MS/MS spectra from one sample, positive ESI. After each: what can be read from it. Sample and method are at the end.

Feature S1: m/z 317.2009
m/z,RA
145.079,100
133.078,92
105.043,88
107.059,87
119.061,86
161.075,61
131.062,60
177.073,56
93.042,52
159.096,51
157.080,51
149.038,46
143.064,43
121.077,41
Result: No confident match or formula. Retention 5.5 min.

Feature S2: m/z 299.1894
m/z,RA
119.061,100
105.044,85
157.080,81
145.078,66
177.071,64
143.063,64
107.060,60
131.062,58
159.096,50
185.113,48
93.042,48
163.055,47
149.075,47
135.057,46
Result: Fragments with one fitting formula: 107.060 C6H7N2+. Retention 6.0 min.

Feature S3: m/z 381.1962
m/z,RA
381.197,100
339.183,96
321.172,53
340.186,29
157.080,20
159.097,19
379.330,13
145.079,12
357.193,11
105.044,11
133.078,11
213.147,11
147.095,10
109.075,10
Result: Ion formula probably C19H22FN8+. This scan alone may not settle the call. Retention 5.5 min.

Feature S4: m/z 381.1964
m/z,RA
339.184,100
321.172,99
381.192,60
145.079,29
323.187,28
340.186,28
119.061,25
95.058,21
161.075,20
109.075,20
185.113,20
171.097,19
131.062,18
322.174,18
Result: Fragments with one fitting formula: 119.061 C7H7N2+. Retention 5.8 min.

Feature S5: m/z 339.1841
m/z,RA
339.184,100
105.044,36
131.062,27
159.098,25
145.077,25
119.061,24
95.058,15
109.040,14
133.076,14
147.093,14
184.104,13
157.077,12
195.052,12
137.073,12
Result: Fragments with one fitting formula: 119.061 C7H7N2+, 105.044 C6H5N2+. Retention 5.8 min.

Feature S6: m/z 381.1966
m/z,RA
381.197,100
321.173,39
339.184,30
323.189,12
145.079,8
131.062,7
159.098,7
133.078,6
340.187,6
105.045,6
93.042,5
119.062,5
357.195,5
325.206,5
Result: Fragments with one fitting formula: 105.045 C6H5N2+. Retention 5.7 min.

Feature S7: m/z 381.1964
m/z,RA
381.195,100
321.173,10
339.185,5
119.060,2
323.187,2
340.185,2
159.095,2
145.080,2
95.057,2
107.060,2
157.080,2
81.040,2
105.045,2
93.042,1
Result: Losses from the precursor: C2H2O to 339.185. Fragments with one fitting formula: 119.060 C7H7N2+, 107.060 C6H7N2+, 105.045 C6H5N2+. Retention 6.0 min.

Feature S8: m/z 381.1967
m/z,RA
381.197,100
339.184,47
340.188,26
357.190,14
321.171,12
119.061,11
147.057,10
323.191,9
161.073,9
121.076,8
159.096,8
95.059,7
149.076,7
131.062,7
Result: Fragments with one fitting formula: 119.061 C7H7N2+. Retention 6.0 min.

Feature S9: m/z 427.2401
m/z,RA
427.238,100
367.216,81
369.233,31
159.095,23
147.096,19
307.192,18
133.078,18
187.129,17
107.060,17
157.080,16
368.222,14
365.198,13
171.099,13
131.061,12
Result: Fragments with one fitting formula: 107.060 C6H7N2+. Retention 5.8 min.

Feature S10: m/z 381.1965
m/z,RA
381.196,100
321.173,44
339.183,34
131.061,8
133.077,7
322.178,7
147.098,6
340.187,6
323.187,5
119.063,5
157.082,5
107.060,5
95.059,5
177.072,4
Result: Fragments with one fitting formula: 107.060 C6H7N2+. Retention 5.5 min.

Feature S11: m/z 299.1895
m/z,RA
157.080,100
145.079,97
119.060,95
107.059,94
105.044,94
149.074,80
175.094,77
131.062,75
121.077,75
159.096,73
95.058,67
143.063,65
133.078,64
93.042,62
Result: Unassigned. Retention 6.0 min.

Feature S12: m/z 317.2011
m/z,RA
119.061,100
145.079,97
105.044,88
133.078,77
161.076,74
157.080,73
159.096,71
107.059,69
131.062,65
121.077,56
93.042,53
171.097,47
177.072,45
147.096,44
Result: Fragments with one fitting formula: 119.061 C7H7N2+. Retention 5.5 min.

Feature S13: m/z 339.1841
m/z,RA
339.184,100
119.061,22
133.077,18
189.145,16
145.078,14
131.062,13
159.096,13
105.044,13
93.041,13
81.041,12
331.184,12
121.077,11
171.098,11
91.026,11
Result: Fragments with one fitting formula: 119.061 C7H7N2+, 105.044 C6H5N2+. Retention 5.5 min.

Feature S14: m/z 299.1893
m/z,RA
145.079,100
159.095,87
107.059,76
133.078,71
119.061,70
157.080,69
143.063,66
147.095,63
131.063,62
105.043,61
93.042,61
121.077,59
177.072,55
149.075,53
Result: No confident match or formula. Retention 5.9 min.

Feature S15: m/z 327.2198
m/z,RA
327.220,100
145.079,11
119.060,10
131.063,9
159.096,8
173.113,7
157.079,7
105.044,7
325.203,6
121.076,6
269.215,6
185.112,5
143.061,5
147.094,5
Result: Fragments with one fitting formula: 119.060 C7H7N2+. Retention 6.1 min.

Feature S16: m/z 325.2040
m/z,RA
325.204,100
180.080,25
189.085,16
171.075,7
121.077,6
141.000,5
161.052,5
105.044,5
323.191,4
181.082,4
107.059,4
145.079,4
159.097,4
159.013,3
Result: No confident match or formula. Retention 5.6 min.

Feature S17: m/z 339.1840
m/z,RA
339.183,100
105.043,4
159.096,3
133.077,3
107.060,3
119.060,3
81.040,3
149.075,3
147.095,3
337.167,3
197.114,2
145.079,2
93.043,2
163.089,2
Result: Fragments with one fitting formula: 107.060 C6H7N2+. Retention 5.5 min.

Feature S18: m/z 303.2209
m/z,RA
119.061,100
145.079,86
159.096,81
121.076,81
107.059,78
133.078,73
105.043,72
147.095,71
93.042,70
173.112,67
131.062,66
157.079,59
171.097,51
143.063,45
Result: Unassigned. Retention 5.5 min.

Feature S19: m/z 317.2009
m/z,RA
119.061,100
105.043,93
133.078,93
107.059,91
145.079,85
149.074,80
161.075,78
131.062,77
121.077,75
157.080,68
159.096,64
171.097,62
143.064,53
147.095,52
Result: Unassigned. Retention 5.7 min.

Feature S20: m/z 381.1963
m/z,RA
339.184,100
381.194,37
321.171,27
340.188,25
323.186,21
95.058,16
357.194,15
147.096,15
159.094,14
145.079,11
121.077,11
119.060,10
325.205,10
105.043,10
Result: Losses from the precursor: C2H2O to 339.184. Fragments with one fitting formula: 119.060 C7H7N2+. Retention 5.8 min.

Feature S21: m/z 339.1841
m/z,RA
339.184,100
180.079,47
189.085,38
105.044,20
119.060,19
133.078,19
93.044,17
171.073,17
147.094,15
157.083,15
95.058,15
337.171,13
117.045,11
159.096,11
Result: Fragments with one fitting formula: 119.060 C7H7N2+, 117.045 C7H5N2+. Retention 5.7 min.

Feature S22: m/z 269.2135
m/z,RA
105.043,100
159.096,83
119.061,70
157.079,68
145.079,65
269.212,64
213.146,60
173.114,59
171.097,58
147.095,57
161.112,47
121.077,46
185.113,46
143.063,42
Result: Not annotated. Retention 6.0 min.

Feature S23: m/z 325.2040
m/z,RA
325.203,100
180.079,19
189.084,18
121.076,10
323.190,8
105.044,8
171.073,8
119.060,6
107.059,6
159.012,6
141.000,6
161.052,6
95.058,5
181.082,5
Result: Fragments with one fitting formula: 119.060 C7H7N2+. Retention 5.7 min.

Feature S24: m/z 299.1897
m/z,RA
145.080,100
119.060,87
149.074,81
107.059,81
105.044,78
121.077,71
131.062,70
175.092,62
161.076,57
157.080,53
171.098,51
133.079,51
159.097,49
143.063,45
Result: No confident match or formula. Retention 6.0 min.

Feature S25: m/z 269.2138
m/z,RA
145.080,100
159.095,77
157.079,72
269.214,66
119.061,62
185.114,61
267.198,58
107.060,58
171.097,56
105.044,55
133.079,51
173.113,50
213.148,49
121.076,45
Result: No confident match or formula. Retention 6.0 min.

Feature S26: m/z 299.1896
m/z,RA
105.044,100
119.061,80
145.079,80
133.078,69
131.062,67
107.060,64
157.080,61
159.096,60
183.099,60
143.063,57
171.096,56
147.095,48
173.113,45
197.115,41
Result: No annotation. Retention 5.5 min.

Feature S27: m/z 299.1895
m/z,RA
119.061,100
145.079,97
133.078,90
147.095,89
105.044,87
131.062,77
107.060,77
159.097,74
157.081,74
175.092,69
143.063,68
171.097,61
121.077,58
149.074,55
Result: Unassigned. Retention 5.7 min.

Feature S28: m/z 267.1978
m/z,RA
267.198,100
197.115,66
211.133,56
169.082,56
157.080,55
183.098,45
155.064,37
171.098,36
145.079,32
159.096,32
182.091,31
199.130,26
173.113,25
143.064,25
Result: Unassigned. Retention 5.7 min.

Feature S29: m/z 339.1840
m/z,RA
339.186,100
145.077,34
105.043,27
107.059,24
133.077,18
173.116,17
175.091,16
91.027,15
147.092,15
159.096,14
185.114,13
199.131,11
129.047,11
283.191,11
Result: Fragments with one fitting formula: 147.092 C9H11N2+. Retention 5.8 min.

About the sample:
Sample origin: Sarcophyton glaucum
Instrument: maXis
Extract: dichloromethane-methanol (1:1)
Setting: Short Drop-Off, outer slope
Method: C18 reverse phase, ESI positive, maXis
Material: soft coral crude extract
Latitude and longitude as deposited: 7.26 N, 134.52 E
Strain: S. glaucum clade D
Data set: Sarcophyton coral samples from Palau
